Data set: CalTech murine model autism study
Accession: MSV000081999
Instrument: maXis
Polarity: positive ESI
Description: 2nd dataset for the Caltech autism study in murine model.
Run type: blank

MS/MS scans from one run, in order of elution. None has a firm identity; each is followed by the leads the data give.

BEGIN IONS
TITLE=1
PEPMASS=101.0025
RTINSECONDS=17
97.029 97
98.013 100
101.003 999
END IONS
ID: Ion formula probably C2H6NaOS+. May be an in-source fragment.

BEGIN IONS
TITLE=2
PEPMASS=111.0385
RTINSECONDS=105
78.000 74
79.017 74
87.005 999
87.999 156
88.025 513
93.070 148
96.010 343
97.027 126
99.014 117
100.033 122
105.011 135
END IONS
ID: No annotation.

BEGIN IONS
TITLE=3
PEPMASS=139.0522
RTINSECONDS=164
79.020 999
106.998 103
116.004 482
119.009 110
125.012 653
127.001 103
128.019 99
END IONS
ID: Ion formula probably C3H11N2O2S+. This scan alone may not settle the call. Some main peaks are unassigned, so the spectrum may be mixed.

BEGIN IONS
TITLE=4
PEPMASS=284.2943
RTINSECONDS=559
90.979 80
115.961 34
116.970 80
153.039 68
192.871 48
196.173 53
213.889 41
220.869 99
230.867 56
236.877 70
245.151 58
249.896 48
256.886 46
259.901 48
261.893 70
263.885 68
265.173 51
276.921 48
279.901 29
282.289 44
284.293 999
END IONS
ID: Ion formula probably C18H38NO+.

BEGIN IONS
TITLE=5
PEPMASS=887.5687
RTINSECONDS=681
95.086 85 C7H11+
97.100 70 C7H13+
107.094 61
115.054 50 C9H7+
171.114 43
184.072 100
191.185 53
194.164 41
222.006 51
265.068 41
283.019 596 C8H12O9P+
284.830 47
341.306 346 C21H41O3+
342.315 64
345.932 40
395.307 60
412.753 44
500.822 63
505.687 53
605.551 66 C39H73O4+
625.522 41 C41H69O4+
626.530 60
627.308 41 C28H52O13P+
627.472 88
627.533 999 C41H71O4+
628.539 476
629.307 50 C31H50O11P+
629.545 393
630.549 63
643.522 43 C41H72O3P+
767.754 60
883.546 73
884.555 64
885.271 41
885.548 375
887.559 187 C47H84O13P+ precursor
END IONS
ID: Likely formula C47H83O13P ([M+H]+, ion C47H84O13P+). Likely class: Glycerophospholipids. This scan alone may not settle the call.

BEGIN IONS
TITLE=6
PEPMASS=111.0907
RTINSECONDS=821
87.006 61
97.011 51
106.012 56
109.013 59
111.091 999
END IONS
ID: Ion formula probably C6H11N2+. This scan alone may not settle the call.

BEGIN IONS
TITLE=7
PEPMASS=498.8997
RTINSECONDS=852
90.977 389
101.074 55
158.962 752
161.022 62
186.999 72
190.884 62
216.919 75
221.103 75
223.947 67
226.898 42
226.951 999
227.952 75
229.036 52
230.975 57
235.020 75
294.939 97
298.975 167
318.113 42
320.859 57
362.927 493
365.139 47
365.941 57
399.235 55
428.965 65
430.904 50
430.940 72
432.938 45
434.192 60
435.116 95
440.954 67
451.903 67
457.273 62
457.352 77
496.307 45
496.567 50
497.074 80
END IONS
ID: Reads as inorganic or metal-containing ion.

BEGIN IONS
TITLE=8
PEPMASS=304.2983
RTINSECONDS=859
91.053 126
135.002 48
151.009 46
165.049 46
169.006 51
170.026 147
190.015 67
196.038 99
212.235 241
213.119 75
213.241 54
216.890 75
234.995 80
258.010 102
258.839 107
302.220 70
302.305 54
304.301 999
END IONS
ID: The ion is C21H38N+.

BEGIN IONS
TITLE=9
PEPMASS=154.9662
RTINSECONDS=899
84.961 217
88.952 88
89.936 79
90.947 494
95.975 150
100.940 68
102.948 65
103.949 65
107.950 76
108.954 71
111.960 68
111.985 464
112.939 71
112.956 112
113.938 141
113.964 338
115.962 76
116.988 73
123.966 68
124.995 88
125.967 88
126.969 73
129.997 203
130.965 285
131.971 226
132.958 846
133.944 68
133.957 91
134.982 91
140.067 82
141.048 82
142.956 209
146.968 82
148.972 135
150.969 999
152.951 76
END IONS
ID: Neutral losses: C2H2O to 112.956.

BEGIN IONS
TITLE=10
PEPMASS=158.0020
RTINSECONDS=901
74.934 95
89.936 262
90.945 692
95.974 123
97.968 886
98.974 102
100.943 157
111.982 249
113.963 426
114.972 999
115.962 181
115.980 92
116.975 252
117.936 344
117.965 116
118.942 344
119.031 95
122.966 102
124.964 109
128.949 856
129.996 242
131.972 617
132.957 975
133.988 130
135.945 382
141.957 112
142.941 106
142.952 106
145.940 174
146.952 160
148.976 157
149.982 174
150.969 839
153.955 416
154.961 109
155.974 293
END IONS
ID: Reads as inorganic or metal-containing ion. This scan alone may not settle the call.
